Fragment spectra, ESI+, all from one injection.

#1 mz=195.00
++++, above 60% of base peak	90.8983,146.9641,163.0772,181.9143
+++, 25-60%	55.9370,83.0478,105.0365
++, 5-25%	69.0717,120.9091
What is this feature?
Likely inorganic or metal-containing ion. This scan alone may not settle the call. (p = 0.78). Retention time: 3.0 min.

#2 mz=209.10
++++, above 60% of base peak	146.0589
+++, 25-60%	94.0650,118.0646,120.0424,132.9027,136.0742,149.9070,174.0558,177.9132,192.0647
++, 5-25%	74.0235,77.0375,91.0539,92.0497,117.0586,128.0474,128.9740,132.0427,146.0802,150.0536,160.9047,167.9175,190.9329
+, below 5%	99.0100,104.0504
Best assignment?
Likely inorganic or metal-containing ion. This scan alone may not settle the call. (p = 0.78). Retention time: 3.0 min.

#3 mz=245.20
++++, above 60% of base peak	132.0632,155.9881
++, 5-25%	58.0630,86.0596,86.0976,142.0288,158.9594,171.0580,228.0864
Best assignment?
Likely inorganic or metal-containing ion. This scan alone may not settle the call. (p = 0.78). Retention time: 3.0 min.

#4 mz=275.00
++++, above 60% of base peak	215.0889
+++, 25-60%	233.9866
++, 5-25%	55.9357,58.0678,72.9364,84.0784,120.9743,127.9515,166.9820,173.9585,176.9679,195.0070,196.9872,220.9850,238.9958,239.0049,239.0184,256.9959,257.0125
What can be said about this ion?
Likely inorganic or metal-containing ion. This scan alone may not settle the call. (p = 0.78). Retention time: 3.0 min.

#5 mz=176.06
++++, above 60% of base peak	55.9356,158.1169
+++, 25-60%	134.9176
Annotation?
Likely inorganic or metal-containing ion. This scan alone may not settle the call. (p = 0.78). Retention time: 3.0 min.

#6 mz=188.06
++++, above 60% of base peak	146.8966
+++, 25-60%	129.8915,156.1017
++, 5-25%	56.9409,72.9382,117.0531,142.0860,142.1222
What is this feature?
Likely inorganic or metal-containing ion. (p = 0.80). Retention time: 3.0 min.

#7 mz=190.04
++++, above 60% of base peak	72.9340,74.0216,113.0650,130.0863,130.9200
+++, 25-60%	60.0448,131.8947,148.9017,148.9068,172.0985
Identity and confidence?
Likely inorganic or metal-containing ion. This scan alone may not settle the call. (p = 0.78). Retention time: 3.0 min.

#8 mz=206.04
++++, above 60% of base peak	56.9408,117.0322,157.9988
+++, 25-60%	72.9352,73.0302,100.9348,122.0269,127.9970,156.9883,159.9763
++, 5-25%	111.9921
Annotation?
Likely inorganic or metal-containing ion. This scan alone may not settle the call. (p = 0.78). Retention time: 3.0 min.

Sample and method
Organism: Mus musculus
Mass spectrometer: ABI Sciex 5600 TripleTOF
Run details: genotype: wild type; treatment: none (chow diet); material: serum; chromatography: Reversed phase; ACQUITY UPLC BEH C18 (100 x 2.1mm,1.7um)
Data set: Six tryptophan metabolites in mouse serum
